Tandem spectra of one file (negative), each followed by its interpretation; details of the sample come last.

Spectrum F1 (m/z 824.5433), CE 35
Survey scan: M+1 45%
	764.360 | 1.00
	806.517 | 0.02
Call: Ion formula probably C45H79NO10P-. A better scan would help confirm this. Much of the strong signal is not assigned to this ion. Retention time: 4375 s.

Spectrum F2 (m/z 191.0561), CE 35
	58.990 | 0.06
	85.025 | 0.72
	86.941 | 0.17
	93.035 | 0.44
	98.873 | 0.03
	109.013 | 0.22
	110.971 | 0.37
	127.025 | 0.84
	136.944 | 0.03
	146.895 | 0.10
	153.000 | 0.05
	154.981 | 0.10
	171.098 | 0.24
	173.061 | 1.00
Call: Ion formula probably C7H11O6-. Much of the strong signal is not assigned to this ion. The spectrum may be mixed. Retention time: 4376 s.

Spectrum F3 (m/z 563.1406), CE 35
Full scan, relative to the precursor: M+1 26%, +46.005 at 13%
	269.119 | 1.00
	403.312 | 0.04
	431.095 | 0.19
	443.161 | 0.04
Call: The ion is C26H27O14-. A better scan would help confirm this. Retention time: 4376 s.

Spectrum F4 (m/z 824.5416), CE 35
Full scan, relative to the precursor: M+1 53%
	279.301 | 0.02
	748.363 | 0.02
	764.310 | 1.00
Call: Ion formula probably C45H79NO10P-. A better scan would help confirm this. Much of the strong signal is not assigned to this ion. Retention time: 4378 s.

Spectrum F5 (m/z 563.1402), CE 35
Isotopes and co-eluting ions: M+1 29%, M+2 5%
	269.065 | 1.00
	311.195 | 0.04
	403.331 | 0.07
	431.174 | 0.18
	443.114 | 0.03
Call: The ion is C26H27O14-. A better scan would help confirm this. Retention time: 4382 s.

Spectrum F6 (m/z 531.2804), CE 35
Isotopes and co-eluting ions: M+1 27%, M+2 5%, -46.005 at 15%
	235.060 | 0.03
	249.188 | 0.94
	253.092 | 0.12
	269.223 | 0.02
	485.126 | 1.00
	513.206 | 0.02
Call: Ion formula probably C26H43O11-. Retention time: 4387 s.

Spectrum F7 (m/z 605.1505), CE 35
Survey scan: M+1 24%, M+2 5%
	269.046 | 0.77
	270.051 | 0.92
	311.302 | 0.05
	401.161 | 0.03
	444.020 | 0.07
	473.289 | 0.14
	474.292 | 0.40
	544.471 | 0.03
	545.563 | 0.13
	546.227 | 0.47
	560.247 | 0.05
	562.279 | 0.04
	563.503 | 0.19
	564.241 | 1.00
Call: Ion formula probably C28H29O15-. Much of the strong signal is not assigned to this ion. Retention time: 4388 s.

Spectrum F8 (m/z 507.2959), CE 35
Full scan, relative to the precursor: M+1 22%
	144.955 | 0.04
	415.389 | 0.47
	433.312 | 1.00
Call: Ion formula probably C28H43O8-. A better scan would help confirm this. Much of the strong signal is not assigned to this ion. Retention time: 4396 s.

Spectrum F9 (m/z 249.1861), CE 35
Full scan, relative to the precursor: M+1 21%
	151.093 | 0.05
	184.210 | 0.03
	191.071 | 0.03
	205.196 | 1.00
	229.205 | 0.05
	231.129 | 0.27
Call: C16H25O2-; most likely C16H26O2 as [M-H]-. No structure assigned. Retention time: 4396 s.

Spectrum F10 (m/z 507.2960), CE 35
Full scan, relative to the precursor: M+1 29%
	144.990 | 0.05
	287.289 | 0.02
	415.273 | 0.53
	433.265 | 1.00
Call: Ion formula probably C28H43O8-. Much of the strong signal is not assigned to this ion. Retention time: 4398 s.

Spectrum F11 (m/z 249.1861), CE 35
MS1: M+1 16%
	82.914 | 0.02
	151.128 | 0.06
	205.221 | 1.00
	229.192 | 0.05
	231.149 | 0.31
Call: Ion formula probably C16H25O2-. Much of the strong signal is not assigned to this ion. Retention time: 4400 s.

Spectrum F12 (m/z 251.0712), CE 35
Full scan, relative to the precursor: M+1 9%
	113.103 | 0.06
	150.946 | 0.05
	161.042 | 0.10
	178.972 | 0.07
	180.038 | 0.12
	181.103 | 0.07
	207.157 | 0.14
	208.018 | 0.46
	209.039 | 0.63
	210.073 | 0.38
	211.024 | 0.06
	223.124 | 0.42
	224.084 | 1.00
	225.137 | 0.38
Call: Ion formula probably C16H11O3-. This ion alone may not settle the call. Much of the strong signal is not assigned to this ion. Retention time: 4413 s.

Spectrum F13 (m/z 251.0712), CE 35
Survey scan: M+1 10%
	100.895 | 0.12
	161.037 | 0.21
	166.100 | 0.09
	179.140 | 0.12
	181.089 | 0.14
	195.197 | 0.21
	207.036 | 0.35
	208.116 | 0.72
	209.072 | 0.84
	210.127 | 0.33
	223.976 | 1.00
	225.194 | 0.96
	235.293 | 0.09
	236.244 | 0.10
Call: Ion formula probably C16H11O3-. A better scan would help confirm this. Much of the strong signal is not assigned to this ion. Retention time: 4415 s.

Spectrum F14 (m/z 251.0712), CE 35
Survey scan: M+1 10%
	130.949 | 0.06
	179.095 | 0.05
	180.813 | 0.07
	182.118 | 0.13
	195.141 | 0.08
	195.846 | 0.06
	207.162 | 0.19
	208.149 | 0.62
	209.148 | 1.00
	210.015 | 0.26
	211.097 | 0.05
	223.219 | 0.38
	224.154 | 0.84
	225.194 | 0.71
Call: Ion formula probably C16H11O3-. A better scan would help confirm this. Much of the strong signal is not assigned to this ion. Retention time: 4417 s.

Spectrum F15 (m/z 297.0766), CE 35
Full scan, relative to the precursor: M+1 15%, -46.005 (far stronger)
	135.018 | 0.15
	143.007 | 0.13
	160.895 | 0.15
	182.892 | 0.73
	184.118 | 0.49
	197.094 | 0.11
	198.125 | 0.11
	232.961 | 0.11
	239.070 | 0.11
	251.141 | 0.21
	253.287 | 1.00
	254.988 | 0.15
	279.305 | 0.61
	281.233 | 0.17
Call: Ion formula probably C17H13O5-. A better scan would help confirm this. Much of the strong signal is not assigned to this ion. Retention time: 4417 s.

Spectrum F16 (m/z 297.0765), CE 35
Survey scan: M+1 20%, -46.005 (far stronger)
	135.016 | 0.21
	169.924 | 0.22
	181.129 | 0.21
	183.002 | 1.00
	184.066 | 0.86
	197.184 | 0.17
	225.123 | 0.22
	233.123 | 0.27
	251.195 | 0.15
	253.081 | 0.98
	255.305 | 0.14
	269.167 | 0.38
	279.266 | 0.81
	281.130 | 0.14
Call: Ion formula probably C17H13O5-. Much of the strong signal is not assigned to this ion. Retention time: 4419 s.

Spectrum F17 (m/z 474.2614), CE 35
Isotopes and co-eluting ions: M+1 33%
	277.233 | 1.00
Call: Ion formula probably C23H41NO7P-. A better scan would help confirm this. Retention time: 4422 s.

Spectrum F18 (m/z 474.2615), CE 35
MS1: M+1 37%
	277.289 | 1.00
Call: A weak lead: LPE 18:3, C23H42NO7P, [M-H]-. A better scan would help confirm this. Retention time: 4425 s.

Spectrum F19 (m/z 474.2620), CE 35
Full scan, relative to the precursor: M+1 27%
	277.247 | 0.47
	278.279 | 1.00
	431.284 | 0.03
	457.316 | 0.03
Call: Ion formula probably C23H41NO7P-. A better scan would help confirm this. Much of the strong signal is not assigned to this ion. Retention time: 4432 s.

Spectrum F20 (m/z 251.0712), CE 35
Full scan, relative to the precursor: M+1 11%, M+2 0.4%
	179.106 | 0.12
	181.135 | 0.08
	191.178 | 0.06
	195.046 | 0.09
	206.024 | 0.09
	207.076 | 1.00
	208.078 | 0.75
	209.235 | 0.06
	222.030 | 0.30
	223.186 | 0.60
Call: Ion formula probably C16H11O3-. A better scan would help confirm this. Retention time: 4433 s.

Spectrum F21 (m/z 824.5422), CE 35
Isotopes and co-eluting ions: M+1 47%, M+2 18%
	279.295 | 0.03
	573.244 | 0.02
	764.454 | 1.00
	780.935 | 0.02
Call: Ion formula probably C45H79NO10P-. A better scan would help confirm this. Much of the strong signal is not assigned to this ion. Retention time: 4434 s.

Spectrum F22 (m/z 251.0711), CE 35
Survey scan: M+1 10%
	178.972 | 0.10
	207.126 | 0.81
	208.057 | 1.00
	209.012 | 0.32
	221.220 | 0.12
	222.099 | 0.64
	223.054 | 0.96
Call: Ion formula probably C16H11O3-. A better scan would help confirm this. Retention time: 4435 s.

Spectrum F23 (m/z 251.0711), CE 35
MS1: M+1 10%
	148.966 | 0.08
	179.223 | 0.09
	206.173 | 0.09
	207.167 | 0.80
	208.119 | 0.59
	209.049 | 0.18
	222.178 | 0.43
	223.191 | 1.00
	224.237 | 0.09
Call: Ion formula probably C16H11O3-. A better scan would help confirm this. Retention time: 4436 s.

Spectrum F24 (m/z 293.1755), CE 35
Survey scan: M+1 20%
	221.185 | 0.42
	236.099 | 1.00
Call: Ion formula probably C17H25O4-. Much of the strong signal is not assigned to this ion. Retention time: 4436 s.

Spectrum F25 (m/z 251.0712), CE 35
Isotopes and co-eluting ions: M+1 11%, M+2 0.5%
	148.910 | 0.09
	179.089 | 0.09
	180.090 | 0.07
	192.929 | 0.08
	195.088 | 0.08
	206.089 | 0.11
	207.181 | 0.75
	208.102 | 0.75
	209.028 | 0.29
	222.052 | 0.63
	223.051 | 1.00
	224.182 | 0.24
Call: Ion formula probably C16H11O3-. A better scan would help confirm this. Retention time: 4438 s.

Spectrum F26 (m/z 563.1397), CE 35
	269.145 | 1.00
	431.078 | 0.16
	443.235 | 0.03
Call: Ion formula probably C26H27O14-. A better scan would help confirm this. Much of the strong signal is not assigned to this ion. The spectrum may be mixed. Retention time: 4439 s.

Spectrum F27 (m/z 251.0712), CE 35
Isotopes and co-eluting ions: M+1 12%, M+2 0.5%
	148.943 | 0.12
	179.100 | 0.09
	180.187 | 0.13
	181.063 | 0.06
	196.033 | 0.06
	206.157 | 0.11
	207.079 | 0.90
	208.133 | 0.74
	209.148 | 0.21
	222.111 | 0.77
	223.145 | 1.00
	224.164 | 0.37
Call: Ion formula probably C16H11O3-. A better scan would help confirm this. Retention time: 4440 s.

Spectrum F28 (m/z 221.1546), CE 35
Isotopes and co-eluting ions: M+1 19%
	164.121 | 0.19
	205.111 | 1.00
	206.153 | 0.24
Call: Ion formula probably C14H21O2-. A better scan would help confirm this. Much of the strong signal is not assigned to this ion. Retention time: 4441 s.

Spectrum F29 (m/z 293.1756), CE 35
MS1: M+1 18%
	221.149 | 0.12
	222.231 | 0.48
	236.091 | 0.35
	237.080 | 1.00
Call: Ion formula probably C17H25O4-. Much of the strong signal is not assigned to this ion. Retention time: 4441 s.

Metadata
Listed for the study as a whole: Petroselinum crispum, blank sample
Mass spectrometer: LTQ-FT (Thermo Fisher Scientific)
Sample: treatment: greenhouse grown; cultivar: Paramount; organism: Petroselinum crispum; tissue: shoot
Project: LC-MS analysis of parsley
Accession: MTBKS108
